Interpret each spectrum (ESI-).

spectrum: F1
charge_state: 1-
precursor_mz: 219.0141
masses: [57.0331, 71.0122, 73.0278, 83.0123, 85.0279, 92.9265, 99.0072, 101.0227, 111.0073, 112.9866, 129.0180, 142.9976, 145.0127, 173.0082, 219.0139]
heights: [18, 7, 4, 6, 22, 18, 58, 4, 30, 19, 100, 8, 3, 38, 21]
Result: Ion formula probably C7H7O8-. Another ion of the same compound would help confirm this. RT = 0.9 min Energy setting: 21.5.

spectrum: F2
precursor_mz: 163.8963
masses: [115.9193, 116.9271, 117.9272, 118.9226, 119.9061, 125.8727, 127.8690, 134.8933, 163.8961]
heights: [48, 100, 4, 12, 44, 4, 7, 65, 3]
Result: Likely inorganic or metal-containing ion. RT = 0.8 min Energy setting: 21.5.

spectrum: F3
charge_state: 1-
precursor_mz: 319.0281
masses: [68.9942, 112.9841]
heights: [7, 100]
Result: Ion formula C9H12NaO11-; adduct and structure open. Another ion of the same compound would help confirm this. RT = 0.8 min Energy setting: 21.5.

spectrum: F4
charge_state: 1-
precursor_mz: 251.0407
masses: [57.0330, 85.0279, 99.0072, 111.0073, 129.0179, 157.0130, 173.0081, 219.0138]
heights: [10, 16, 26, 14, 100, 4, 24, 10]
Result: Ion formula C8H11O9-; adduct and structure open. RT = 0.8 min Energy setting: 21.5.

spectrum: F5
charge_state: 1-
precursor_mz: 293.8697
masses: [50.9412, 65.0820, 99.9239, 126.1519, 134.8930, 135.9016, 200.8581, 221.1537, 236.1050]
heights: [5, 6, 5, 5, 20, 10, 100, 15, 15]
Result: Likely inorganic or metal-containing ion. RT = 0.8 min Energy setting: 21.5.

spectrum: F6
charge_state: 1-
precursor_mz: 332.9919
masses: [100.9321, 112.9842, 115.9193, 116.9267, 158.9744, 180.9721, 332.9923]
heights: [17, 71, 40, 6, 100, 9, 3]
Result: Likely inorganic or metal-containing ion. RT = 0.9 min Energy setting: 21.5.

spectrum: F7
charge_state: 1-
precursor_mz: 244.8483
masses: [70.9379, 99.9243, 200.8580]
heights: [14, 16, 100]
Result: Likely inorganic or metal-containing ion. RT = 0.8 min Energy setting: 21.5.

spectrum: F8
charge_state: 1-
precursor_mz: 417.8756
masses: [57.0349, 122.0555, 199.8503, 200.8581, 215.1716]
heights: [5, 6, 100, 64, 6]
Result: Likely inorganic or metal-containing ion. RT = 0.8 min Energy setting: 21.5.

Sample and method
Species: Solanum lycopersicum
MS platform: Thermo Q Exactive Plus Orbitrap
Preparation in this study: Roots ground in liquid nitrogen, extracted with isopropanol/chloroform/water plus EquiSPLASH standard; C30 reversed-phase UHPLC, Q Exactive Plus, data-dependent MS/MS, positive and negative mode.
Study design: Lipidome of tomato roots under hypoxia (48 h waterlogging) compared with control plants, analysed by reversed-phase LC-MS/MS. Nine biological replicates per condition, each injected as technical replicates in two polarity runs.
Sample: material: roots; method: C30 reversed phase, negative mode; extract: isopropanol/chloroform/methanol lipid extraction; strain: Moneymaker; treatment: hypoxia (48 h waterlogging)
Data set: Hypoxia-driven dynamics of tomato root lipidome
